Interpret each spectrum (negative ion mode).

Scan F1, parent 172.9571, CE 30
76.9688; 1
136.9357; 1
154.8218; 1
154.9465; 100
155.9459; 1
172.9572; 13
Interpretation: Precursor loses H2O to 154.9465. Ranked ion formulas (unconfirmed): C5H2ClN2OS- (71% of fragment height). RT 1152 s.

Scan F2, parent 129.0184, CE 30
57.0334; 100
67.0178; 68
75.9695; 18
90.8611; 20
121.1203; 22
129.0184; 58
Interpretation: Composition C5H5O4-; not identified further. A better scan would help confirm this. Estimated probability 0.97. RT 408 s.
Peak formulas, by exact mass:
- 57.0334 C3H5O-
- 67.0178 C4H3O-
- 129.0184 precursor

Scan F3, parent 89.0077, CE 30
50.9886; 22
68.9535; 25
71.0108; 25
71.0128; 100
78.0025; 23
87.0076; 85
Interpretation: Not annotated. The spectrum may be mixed. RT 471 s.

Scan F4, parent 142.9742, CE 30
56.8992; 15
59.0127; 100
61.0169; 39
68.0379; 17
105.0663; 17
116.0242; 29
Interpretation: Unassigned. RT 721 s.

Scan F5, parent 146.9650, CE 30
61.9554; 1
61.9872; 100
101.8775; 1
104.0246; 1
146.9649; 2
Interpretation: Reads as inorganic or metal-containing ion. Estimated probability 0.65. RT 571 s.

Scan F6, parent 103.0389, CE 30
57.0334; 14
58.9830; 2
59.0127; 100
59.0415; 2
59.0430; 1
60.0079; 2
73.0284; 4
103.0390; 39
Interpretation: Precursor loses CH2O2 to 57.0334. RT 526 s.

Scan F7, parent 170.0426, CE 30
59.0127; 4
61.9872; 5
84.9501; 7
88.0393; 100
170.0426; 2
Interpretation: Best ion formula, uncertain: C5H9NNaO4-. This ion alone may not settle the call. Estimated probability 0.52. RT 624 s.
Peak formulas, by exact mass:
- 59.0127 C2H3O2-
- 88.0393 C3H6NO2-
- 170.0426 precursor

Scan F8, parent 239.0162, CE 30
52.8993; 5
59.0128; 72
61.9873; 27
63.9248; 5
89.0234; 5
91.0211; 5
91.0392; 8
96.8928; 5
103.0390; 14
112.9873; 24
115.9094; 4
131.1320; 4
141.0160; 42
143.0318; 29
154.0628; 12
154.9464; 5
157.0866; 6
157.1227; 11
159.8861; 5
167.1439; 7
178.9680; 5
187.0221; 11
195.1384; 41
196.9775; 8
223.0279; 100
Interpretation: Unassigned. The spectrum may be mixed. RT 269 s.

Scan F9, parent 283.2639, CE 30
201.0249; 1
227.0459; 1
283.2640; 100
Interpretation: Composition C18H35O2-; not identified further. A better scan would help confirm this. RT 811 s.

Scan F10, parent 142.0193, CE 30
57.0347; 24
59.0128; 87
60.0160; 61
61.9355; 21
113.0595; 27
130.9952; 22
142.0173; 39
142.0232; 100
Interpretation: Unknown. RT 1312 s.

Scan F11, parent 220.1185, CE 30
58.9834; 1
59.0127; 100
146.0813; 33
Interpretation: Best ion formula, uncertain: C9H18NO5-. Estimated probability 0.69. RT 675 s.
Peak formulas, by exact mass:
- 59.0127 C2H3O2-
- 146.0813 C6H12NO3-

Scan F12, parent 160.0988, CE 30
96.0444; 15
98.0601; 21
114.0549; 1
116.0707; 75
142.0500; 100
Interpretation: No annotation. The spectrum may be mixed. RT 664 s.

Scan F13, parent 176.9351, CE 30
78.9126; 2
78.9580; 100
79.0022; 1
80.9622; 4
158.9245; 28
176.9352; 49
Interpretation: Precursor loses H2O to 158.9245, H3PO4 to 78.9580. RT 697 s.

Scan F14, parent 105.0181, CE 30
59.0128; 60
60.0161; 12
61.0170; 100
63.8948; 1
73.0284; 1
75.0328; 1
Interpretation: Precursor loses CH2O2 to 59.0128. The spectrum may be mixed. RT 463 s.

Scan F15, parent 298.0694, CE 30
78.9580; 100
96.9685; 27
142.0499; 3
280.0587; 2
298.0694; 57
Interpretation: Likely Phosphopantothenic acid, CC(C)(COP(=O)(O)O)C(O)C(=O)NCCC(=O)O (C9H18NO8P, [M-H]-). Estimated probability 0.74. RT 667 s.
Chance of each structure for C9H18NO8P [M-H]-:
- Phosphopantothenic acid, CC(C)(COP(=O)(O)O)C(O)C(=O)NCCC(=O)O (74%)
- CC(NC(=O)C(O)C(C)(C)COP(=O)(O)O)C(=O)O (3%)
- something else (23%)
Peak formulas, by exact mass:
- 78.9580 O3P- metaphosphate
- 96.9685 H2O4P- dihydrogen phosphate
- 298.0694 precursor

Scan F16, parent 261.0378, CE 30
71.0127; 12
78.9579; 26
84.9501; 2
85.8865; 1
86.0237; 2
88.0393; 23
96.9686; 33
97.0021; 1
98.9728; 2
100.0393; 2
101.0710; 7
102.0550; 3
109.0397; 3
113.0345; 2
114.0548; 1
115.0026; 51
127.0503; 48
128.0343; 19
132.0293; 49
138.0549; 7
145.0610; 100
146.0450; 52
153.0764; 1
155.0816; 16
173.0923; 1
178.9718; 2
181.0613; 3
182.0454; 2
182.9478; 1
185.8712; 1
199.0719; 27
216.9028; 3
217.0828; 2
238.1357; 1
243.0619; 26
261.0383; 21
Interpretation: Best ion formula, uncertain: C6H14O9P-. Much of the strong signal is not assigned to this ion. The spectrum may be mixed. RT 693 s.

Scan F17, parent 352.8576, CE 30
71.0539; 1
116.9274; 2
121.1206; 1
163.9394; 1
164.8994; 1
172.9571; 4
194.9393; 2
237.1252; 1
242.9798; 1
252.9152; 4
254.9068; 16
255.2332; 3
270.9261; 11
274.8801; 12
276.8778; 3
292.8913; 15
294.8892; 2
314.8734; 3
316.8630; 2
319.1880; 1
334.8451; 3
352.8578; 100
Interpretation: Reads as inorganic or metal-containing ion. Estimated probability 0.80. RT 975 s.

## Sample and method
Source: Mus musculus
MS platform: Thermo Q Exactive HF-X Orbitrap
Study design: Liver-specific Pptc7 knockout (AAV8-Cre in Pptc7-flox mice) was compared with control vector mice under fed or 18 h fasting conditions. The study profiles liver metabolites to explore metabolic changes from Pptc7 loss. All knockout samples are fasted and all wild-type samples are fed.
This injection: material: Liver; method: HILIC negative mode; genotype: wild type; treatment: fed (control); extract: acetonitrile/methanol/water 4/4/2
Dataset: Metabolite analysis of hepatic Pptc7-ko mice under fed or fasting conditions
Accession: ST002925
